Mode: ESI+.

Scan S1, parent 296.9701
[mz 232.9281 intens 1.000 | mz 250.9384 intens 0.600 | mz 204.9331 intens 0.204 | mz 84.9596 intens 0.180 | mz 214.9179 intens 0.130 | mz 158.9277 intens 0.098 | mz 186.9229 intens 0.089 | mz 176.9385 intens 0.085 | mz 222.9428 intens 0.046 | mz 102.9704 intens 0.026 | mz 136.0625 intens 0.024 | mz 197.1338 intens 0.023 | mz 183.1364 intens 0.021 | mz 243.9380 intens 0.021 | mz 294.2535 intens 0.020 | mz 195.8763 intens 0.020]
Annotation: Reads as inorganic or metal-containing ion. It comes off at 3.8 min.

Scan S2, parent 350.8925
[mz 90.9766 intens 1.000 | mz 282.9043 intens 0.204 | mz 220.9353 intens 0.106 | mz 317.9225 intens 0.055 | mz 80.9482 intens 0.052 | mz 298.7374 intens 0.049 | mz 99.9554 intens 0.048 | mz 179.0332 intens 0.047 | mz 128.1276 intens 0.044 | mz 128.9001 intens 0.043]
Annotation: Reads as inorganic or metal-containing ion. It comes off at 3.9 min.

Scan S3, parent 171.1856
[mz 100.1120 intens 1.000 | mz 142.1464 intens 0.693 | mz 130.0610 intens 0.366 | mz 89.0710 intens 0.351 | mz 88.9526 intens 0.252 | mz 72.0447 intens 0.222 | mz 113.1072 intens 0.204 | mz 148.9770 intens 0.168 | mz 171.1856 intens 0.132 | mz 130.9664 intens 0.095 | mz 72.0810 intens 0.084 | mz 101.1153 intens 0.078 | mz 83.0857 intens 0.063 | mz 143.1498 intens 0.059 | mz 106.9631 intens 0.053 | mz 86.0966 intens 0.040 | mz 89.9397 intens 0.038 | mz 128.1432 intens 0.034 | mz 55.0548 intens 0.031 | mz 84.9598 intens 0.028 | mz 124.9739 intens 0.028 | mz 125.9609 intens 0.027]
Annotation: C10H23N2+; most likely C10H22N2 as [M+H]+. No structure assigned. It comes off at 3.9 min.
Chance of each structure for C10H22N2 [M+H]+: N,N,N',N'-tetraethylethene-1,2-diamine, CCN(C=CN(CC)CC)CC, p=17% | something else, p=83%
Fragment ions: 72.0810 = C4H10N+ (C6H13N lost) | 83.0857 = C6H11+ (C4H12N2 lost) | 100.1120 = C6H14N+ (C4H9N lost) | 113.1072 = C6H13N2+ (C4H10 lost) | 171.1856 = C10H23N2+ (precursor)

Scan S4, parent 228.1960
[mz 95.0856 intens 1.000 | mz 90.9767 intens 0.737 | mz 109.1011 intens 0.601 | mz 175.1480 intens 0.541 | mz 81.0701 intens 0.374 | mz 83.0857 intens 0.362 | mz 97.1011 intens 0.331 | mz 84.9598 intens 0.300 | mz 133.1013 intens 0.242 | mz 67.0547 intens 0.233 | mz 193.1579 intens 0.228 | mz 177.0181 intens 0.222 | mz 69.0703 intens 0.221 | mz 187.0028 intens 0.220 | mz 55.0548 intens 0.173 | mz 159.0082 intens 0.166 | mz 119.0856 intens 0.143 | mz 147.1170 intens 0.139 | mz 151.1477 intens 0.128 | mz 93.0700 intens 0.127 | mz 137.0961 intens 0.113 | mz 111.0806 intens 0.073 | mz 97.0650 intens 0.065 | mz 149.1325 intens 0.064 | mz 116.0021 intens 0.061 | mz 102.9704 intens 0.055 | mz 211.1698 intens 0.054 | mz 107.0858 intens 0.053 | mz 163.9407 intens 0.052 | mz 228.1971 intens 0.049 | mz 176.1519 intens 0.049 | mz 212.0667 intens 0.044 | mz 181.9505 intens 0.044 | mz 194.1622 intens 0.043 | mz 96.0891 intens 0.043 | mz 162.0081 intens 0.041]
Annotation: Ion formula probably C13H26NO2+. It comes off at 4.2 min.
Fragment ions: 55.0548 = C4H7+ | 67.0547 = C5H7+ | 69.0703 = C5H9+ | 81.0701 = C6H9+ | 83.0857 = C6H11+ | 93.0700 = C7H9+ | 95.0856 = C7H11+ | 97.0650 = C6H9O+ | 97.1011 = C7H13+ | 107.0858 = C8H11+ | 109.1011 = C8H13+ | 111.0806 = C7H11O+ | 119.0856 = C9H11+ | 133.1013 = C10H13+ (C3H13NO2 lost) | 147.1170 = C11H15+ (C2H11NO2 lost) | 149.1325 = C11H17+ (C2H9NO2 lost) | 151.1477 = C11H19+ (C2H7NO2 lost) | 175.1480 = C13H19+ (2 H2O + NH3 lost) | 193.1579 = C13H21O+ (H2O + NH3 lost) | 211.1698 = C13H23O2+ (NH3 lost) | 228.1971 = C13H26NO2+ (precursor)

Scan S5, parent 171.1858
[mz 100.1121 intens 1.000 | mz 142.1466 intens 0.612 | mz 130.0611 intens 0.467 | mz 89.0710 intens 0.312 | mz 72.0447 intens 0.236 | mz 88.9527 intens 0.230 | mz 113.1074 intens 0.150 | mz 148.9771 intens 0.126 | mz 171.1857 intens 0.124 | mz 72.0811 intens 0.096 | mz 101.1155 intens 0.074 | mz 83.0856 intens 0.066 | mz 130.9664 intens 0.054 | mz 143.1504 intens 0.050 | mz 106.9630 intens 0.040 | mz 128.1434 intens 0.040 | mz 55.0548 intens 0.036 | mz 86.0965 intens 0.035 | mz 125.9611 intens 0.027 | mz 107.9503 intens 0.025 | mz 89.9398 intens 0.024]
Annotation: C10H23N2+; most likely C10H22N2 as [M+H]+. No structure assigned. It comes off at 4.3 min.
Chance of each structure for C10H22N2 [M+H]+: N,N,N',N'-tetraethylethene-1,2-diamine, CCN(C=CN(CC)CC)CC, p=17% | something else, p=83%
Fragment ions: 72.0811 = C4H10N+ (C6H13N lost) | 83.0856 = C6H11+ (C4H12N2 lost) | 100.1121 = C6H14N+ (C4H9N lost) | 113.1074 = C6H13N2+ (C4H10 lost) | 171.1857 = C10H23N2+ (precursor)

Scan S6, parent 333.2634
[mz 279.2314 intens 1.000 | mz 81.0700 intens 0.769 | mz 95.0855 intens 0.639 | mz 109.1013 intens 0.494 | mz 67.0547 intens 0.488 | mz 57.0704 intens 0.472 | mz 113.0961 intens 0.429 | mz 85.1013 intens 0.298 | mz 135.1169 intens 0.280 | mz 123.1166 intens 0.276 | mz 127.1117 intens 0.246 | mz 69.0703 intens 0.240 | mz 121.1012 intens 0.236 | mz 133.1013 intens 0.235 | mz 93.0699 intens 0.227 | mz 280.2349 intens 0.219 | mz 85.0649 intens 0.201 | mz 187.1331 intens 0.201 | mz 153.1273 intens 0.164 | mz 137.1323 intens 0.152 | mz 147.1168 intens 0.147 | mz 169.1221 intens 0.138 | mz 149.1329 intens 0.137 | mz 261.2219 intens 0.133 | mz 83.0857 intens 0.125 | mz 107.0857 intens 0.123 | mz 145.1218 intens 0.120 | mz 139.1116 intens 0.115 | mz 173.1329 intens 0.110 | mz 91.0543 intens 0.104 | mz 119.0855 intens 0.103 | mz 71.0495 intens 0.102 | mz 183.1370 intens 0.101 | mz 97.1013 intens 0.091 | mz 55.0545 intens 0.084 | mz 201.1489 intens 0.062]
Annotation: C18H37O5+; most likely C18H36O5 as [M+H]+. No structure assigned. Likely class: Fatty Acyls. It comes off at 4.4 min.
Chance of each structure for C18H36O5 [M+H]+: 9,11,12-trihydroxyoctadecanoic acid, CCCCCCC(O)C(O)CC(O)CCCCCCCC(=O)O, p=9% | 10,11,12-trihydroxyoctadecanoic acid, CCCCCCC(O)C(O)C(O)CCCCCCCCC(=O)O, p=6% | 9,10,12-trihydroxyoctadecanoic acid, CCCCCCC(O)CC(O)C(O)CCCCCCCC(=O)O, p=5% | something else, p=80%
Fragment ions: 55.0545 = C4H7+ | 57.0704 = C4H9+ | 67.0547 = C5H7+ | 69.0703 = C5H9+ | 71.0495 = C4H7O+ | 81.0700 = C6H9+ | 83.0857 = C6H11+ | 85.0649 = C5H9O+ | 85.1013 = C6H13+ | 91.0543 = C7H7+ | 93.0699 = C7H9+ | 95.0855 = C7H11+ | 97.1013 = C7H13+ | 107.0857 = C8H11+ | 109.1013 = C8H13+ | 113.0961 = C7H13O+ | 119.0855 = C9H11+ | 121.1012 = C9H13+ | 123.1166 = C9H15+ | 127.1117 = C8H15O+ | 133.1013 = C10H13+ | 135.1169 = C10H15+ | 137.1323 = C10H17+ | 139.1116 = C9H15O+ | 145.1218 = C8H17O2+ | 147.1168 = C11H15+ | 149.1329 = C11H17+ | 153.1273 = C10H17O+ | 169.1221 = C10H17O2+ | 173.1329 = C13H17+ | 183.1370 = C11H19O2+ | 187.1331 = C10H19O3+ | 201.1489 = C11H21O3+ | 261.2219 = C18H29O+ (H8O4 lost) | 279.2314 = C18H31O2+ (3 H2O lost)

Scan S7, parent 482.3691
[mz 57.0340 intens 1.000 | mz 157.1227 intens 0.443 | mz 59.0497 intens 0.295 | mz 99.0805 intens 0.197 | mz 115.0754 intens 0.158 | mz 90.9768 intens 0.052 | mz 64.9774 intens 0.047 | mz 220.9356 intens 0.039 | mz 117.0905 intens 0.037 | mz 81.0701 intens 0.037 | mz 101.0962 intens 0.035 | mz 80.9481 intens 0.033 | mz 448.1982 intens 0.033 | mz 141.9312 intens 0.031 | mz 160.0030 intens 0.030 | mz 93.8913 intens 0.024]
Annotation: C24H52NO8+; most likely C24H48O8 as [M+NH4]+. No structure assigned. Likely class: Organooxygen compounds. It comes off at 4.9 min.
Chance of each structure for C24H48O8 [M+NH4]+: C=CCOCC(C)OCC(C)OCC(C)OCC(C)OCC(C)OCC(C)OCC(C)O (in silico), p=22% | something else, p=78%
Fragment ions: 57.0340 = C3H5O+ | 59.0497 = C3H7O+ | 99.0805 = C6H11O+ | 115.0754 = C6H11O2+ | 157.1227 = C9H17O2+

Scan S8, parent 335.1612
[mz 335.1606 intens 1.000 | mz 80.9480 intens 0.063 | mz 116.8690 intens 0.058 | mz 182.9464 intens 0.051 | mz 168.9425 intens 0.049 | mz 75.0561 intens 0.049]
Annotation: Ion formula probably C20H24NaO3+. This ion alone may not settle the call. It comes off at 4.9 min.

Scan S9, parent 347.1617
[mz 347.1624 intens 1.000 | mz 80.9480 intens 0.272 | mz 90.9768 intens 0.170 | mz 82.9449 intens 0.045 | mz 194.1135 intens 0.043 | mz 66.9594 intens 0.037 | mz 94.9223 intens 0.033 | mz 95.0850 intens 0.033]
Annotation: Ion formula probably C18H28KO4+. This ion alone may not settle the call. It comes off at 5.0 min.

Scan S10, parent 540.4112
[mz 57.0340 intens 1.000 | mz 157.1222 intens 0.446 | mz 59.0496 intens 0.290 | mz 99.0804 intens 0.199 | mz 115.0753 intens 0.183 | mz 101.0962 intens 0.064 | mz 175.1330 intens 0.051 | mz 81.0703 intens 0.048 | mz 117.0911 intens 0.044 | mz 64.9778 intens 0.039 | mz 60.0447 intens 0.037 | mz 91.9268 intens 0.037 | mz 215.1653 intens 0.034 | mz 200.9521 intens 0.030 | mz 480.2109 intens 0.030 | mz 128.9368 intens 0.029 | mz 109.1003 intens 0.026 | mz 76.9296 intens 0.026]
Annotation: C27H58NO9+; most likely C27H54O9 as [M+NH4]+. No structure assigned. Likely class: Organooxygen compounds. It comes off at 5.1 min.
Chance of each structure for C27H54O9 [M+NH4]+: C=CCOCC(C)OCC(C)OCC(C)OCC(C)OCC(C)OCC(C)OCC(C)OCC(C)O (in silico), p=19% | C=CCOC(C)COC(C)COC(C)COC(C)COC(C)COC(C)COC(C)COC(C)CO (in silico), p=3% | something else, p=78%
Fragment ions: 57.0340 = C3H5O+ | 59.0496 = C3H7O+ | 81.0703 = C6H9+ | 99.0804 = C6H11O+ | 101.0962 = C6H13O+ | 115.0753 = C6H11O2+ | 117.0911 = C6H13O2+ | 157.1222 = C9H17O2+ | 175.1330 = C9H19O3+

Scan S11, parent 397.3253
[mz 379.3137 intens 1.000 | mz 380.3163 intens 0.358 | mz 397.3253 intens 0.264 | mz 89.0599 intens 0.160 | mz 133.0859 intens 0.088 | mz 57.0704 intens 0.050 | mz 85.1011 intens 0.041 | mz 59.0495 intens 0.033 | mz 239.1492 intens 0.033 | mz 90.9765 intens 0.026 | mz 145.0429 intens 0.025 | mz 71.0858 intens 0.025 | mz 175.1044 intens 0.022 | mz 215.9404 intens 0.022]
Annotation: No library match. No formula scored well. Precursor loses H2O to 379.3137. Fragments with one fitting formula: 89.0599 C4H9O2+. It comes off at 5.1 min.

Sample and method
MS platform: Q Exactive
Study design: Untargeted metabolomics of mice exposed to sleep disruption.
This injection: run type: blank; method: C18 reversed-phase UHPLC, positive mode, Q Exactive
Title: ONR MouseStudy
Repository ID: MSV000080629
